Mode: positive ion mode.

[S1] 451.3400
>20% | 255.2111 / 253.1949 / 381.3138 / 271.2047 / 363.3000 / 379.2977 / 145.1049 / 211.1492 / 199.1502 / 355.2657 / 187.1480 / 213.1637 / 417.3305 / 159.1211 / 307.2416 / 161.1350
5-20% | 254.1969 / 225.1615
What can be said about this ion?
Ion formula C27H47O5+; adduct and structure open. Much of the strong signal is not assigned to this ion. RT 4.5 min.

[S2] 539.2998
>20% | 459.3456 [C27H48NaO4+] / 441.3328 [C27H46NaO3+] / 460.3495
5-20% | 442.3277 / 148.0076 / 413.2651 / 459.2657 / 461.3631 / 484.2393
<5% | 520.2444 / 461.3243 [C26H46NaO5+] / 502.2306 / 365.3228 / 506.2980 / 381.3042 / 161.1357 / 438.3066 / 175.1159
What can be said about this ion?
C27H48NaO7S+; most likely C27H48O7S as [M+Na]+. No structure assigned. RT 5.5 min.

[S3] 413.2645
>20% | 413.2637 [C24H38NaO4+ (precursor)] / 119.0873 [C9H11+]
5-20% | 253.1941 / 241.1975 [C18H25+] / 147.1217 / 187.1575 / 149.1360
<5% | 397.3093 / 161.1348 / 107.0750 / 255.2026 / 159.1206 / 109.0922 / 175.1452 / 185.1349 / 395.2947 / 199.1382 / 117.0743
What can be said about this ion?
C24H38NaO4+; most likely C24H38O4 as [M+Na]+. No structure assigned. A better scan would help confirm this. RT 5.4 min.
Chance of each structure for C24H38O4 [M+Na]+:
- CC(CCC(=O)O)C1CCC2C3CC(=O)C4CC(O)CCC4(C)C3CCC12C 18%
- 7alpha-hydroxy-3-oxo-5beta-cholan-24-oate, CC(CCC(=O)O)C1CCC2C3C(O)CC4CC(=O)CCC4(C)C3CCC12C 10%
- 12alpha-hydroxy-3-oxo-5beta-cholan-24-oate, CC(CCC(=O)O)C1CCC2C3CCC4CC(=O)CCC4(C)C3CC(O)C12C 10%
- none of these 62%

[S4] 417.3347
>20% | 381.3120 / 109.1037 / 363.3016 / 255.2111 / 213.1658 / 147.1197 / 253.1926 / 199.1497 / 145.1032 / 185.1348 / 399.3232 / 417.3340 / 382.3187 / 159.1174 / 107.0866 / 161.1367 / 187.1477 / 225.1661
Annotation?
C27H45O3+; most likely C27H48O5 as [M+H-2H2O]+. No structure assigned. RT 5.7 min.

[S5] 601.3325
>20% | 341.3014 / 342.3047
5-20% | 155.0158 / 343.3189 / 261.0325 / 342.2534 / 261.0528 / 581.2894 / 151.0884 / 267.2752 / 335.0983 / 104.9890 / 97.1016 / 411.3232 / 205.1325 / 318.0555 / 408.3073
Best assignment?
Ion formula C27H54O12P+; adduct and structure open. RT 6.7 min.

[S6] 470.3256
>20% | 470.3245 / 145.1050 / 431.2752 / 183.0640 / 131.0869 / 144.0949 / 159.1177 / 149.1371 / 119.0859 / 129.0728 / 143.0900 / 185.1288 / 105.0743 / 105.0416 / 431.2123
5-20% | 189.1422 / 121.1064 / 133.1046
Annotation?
Best ion formula, uncertain: C27H45NNaO4+. Another ion of the same compound would help confirm this. RT 5.7 min.

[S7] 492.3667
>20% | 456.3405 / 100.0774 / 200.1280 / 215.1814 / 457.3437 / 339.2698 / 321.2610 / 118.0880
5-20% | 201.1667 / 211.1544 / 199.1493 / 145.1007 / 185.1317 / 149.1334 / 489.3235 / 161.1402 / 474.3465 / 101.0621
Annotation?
Best ion formula, uncertain: C29H50NO5+. Another ion of the same compound would help confirm this. RT 5.3 min.

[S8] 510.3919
>20% | 184.0734 [C5H15NO4P+] / 104.1109 / 510.3922 [C26H57NO6P+ (precursor)]
5-20% | 125.0027 / 471.3279 / 184.0081
<5% | 98.9863 / 397.3057
Which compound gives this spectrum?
Likely the lipid LPC O-18:0 (C26H56NO6P, [M+H]+). RT 6.6 min.

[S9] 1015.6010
>20% | 464.2815 / 462.2656 / 465.2859 / 480.2785 / 516.2991 / 500.3032 / 498.2898
5-20% | 522.2851 / 482.2882 / 463.2669 / 481.2825 / 466.2805 / 337.2485 [C22H34NaO+] / 501.3142 / 517.2990 / 483.2938 / 499.3008 / 208.0629
Annotation?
Best ion formula, uncertain: C54H88NaO16+. Another ion of the same compound would help confirm this. RT 4.8 min.

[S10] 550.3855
>20% | 184.0759 [C12H10NO+]
5-20% | 104.1096 / 184.0431 / 532.3752 [C28H55NO6P+] / 341.3003 / 461.2474 / 135.0022 / 488.3157 [C25H47NO6P+] / 120.9634 / 208.0016
<5% | 185.0653 / 548.3152 / 397.3141 [C27H41O2+] / 139.0444 / 186.0977 / 462.2500 / 233.0824 [C13H13O4+] / 536.1403
What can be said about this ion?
Likely the lipid LPC 20:1 (C28H56NO7P, [M+H]+). RT 6.6 min.

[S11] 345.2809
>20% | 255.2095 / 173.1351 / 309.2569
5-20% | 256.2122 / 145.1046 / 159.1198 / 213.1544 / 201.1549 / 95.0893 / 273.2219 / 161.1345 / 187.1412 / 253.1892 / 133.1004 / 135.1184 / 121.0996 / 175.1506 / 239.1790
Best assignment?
Best ion formula, uncertain: C23H37O2+. Much of the strong signal is not assigned to this ion. RT 5.5 min.

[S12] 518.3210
>20% | 459.2477 [C21H41NaO7P+] / 104.1103 / 313.2719 [C19H37O3+] / 337.2530 / 184.0713 / 146.9861 / 460.2561 / 208.0615
5-20% | 462.2679 / 227.1444 [C16H19O+] / 209.1392 / 319.2277 / 126.0271 / 518.3254 [C24H50NNaO7P+ (precursor)] / 515.3729 / 185.1321 / 314.2674 [C18H36NO3+] / 516.3737
Best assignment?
Likely the lipid LPC 16:0 (C24H50NO7P, [M+Na]+). RT 5.9 min.

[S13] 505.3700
>20% | 170.0933 [C7H12N3O2+] / 124.0875 [C6H10N3+] / 224.1030 [C10H14N3O3+]
5-20% | 505.3657 / 441.3311 / 195.1203 / 241.1306 [C10H17N4O3+] / 156.0806 [C11H10N+] / 445.2949 / 165.0921 [C10H13O2+] / 503.3328 / 126.1063 / 175.1550 [C7H19N4O+] / 178.0873 [C10H12NO2+] / 196.1072 [C9H14N3O2+] / 225.1654 [C17H21+] / 110.0815 / 195.0701
Which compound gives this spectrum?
Tentatively CCCCCCCCC=CCCCCCCCC(=O)NCCC(=O)NC(Cc1cncn1C)C(=O)O or a related isomer (C28H48N4O4, [M+H]+). A better scan would help confirm this. RT 5.7 min.
Chance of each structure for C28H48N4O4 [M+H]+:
- CCCCCCCCC=CCCCCCCCC(=O)NCCC(=O)NC(Cc1cncn1C)C(=O)O 62%
- none of these 38%

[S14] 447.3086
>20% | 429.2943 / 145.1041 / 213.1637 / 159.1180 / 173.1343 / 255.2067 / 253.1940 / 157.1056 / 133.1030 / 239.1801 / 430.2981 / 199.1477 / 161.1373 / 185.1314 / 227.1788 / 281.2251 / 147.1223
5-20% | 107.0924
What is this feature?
Best ion formula, uncertain: C27H43O5+. RT 4.8 min.

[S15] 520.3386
>20% | 184.0746
5-20% | 104.1101 / 170.0926 [C5H17NO3P+] / 124.0896 / 125.0028 / 185.0799 / 520.3401 [C26H51NO7P+ (precursor)]
What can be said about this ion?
C26H51NO7P+; most likely C26H50NO7P as [M+H]+. No structure assigned. RT 5.7 min.

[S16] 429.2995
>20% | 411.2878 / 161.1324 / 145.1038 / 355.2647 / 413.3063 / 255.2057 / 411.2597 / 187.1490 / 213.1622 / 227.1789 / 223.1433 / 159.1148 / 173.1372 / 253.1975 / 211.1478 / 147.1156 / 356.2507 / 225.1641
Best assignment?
Ion formula C27H41O4+; adduct and structure open. RT 4.9 min.

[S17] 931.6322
>20% | 480.3308 / 426.2982 / 444.3081 / 462.3198 / 481.3352 / 427.3010
5-20% | 445.3121 / 463.3250 / 337.2507 / 430.2935 [C26H40NO4+] / 412.2842 [C26H38NO3+] / 417.3365 / 466.3171 [C26H44NO6+] / 399.3234
<5% | 172.0979 [C8H14NO3+] / 338.2542 / 482.3308 / 504.2741
Identity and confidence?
Best ion formula, uncertain: C52H87N2O12+. A better scan would help confirm this. RT 4.6 min.

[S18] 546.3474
>20% | 487.2786 [C23H45NaO7P+] / 104.1092 / 146.9848 [C4H4O4P+] / 488.2802 / 341.3048 [C21H41O3+]
5-20% | 342.3070 / 546.3550 [C26H54NNaO7P+ (precursor)] / 489.2833 / 152.0407 / 301.1372
<5% | 341.2571 / 217.9957 / 544.2585 / 184.0696 / 443.2565 / 544.2181
Which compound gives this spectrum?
Tentatively the lipid LPC 18:0 (C26H54NO7P, [M+Na]+). RT 6.4 min.

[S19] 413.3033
>20% | 413.3041 [C27H41O3+ (precursor)] / 255.2092 [C19H27+] / 145.1031 / 213.1643 [C16H21+] / 199.1503 [C15H19+] / 159.1189 / 173.1344 [C13H17+] / 105.0740 / 187.1457 / 147.1188 / 367.2956 / 171.1192 / 185.1342 [C14H17+] / 161.1316 [C12H17+] / 227.1832 / 254.2044 / 305.2101 [C19H29O3+] / 241.1969 [C18H25+]
Best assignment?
C27H41O3+; most likely C27H44O5 as [M+H-2H2O]+. No structure assigned. RT 5.1 min.

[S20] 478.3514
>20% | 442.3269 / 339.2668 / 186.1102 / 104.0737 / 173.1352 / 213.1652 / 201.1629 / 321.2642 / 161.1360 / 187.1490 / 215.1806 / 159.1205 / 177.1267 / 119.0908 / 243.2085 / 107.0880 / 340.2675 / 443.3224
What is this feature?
Ion formula C28H48NO5+; adduct and structure open. RT 5.2 min.

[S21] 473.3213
>20% | 431.2786 [C24H40NaO5+] / 473.3192 [C27H46NaO5+ (precursor)] / 413.2626 [C24H38NaO4+] / 432.2756
5-20% | 471.3000 / 455.2929 / 455.3175 [C27H44NaO4+] / 414.2653 / 145.0984 / 447.2252 / 109.1066 / 433.2791 / 161.1413 / 355.2346 / 101.0588 [C5H9O2+] / 453.2912 / 448.2497 / 197.1303
Annotation?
Best ion formula, uncertain: C27H46NaO5+. A better scan would help confirm this. RT 5.4 min.

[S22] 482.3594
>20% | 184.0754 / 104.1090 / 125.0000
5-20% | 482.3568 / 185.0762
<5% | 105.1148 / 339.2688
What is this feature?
Ion formula C24H53NO6P+; adduct and structure open. RT 6.0 min.

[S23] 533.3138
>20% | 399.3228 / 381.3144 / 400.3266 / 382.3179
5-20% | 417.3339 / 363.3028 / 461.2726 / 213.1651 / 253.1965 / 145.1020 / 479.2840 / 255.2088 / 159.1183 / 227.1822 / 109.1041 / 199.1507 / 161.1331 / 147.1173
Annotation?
Ion formula C27H49O8S+; adduct and structure open. Much of the strong signal is not assigned to this ion. RT 4.8 min.

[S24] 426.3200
>20% | 355.2618 [C24H35O2+] / 356.2654
5-20% | 245.1545 / 213.1653 [C16H21+] / 373.2746 [C24H37O3+] / 411.2199 / 147.1197 / 159.1182 [C12H15+] / 255.2098 / 247.1723 / 337.2484 / 145.1021 [C11H13+] / 261.1847 / 199.1510 / 119.0883 / 227.1792 [C17H23+] / 173.1331 [C13H17+] / 161.1327 [C12H17+]
What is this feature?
Likely cholic acid, CC(CCC(=O)O)C1CCC2C3C(O)CC4CC(O)CCC4(C)C3CC(O)C12C or a close isomer (C24H40O5, [M+NH4]+). Likely class: Steroids and steroid derivatives. A better scan would help confirm this. RT 5.0 min.
Chance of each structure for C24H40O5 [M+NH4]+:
- Muricholic acid, CC(CCC(=O)O)C1CCC2C3C(O)C(O)C4CC(O)CCC4(C)C3CCC12C 25%
- cholic acid, CC(CCC(=O)O)C1CCC2C3C(O)CC4CC(O)CCC4(C)C3CC(O)C12C 8%
- CC(CCC(=O)O)C1CC(O)C2C3CCC4CC(O)CCC4(C)C3C(O)CC12C 3%
- CC(CCC(=O)O)C1CCC2C3C(O)CC4CCC(O)CC4(C)C3CC(O)C12C 3%
- none of these 61%

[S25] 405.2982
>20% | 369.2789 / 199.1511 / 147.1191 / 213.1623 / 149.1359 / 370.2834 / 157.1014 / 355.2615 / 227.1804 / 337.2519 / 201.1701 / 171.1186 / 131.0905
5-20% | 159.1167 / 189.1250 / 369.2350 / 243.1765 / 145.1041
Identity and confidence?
Ion formula C25H41O4+; adduct and structure open. Much of the strong signal is not assigned to this ion. RT 5.5 min.

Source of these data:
Source given for the study: animalia
MS platform: maXis
Preparation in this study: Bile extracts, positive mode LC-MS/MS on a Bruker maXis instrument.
Method: positive mode LC-MS/MS, maXis
Material: bile
Dataset: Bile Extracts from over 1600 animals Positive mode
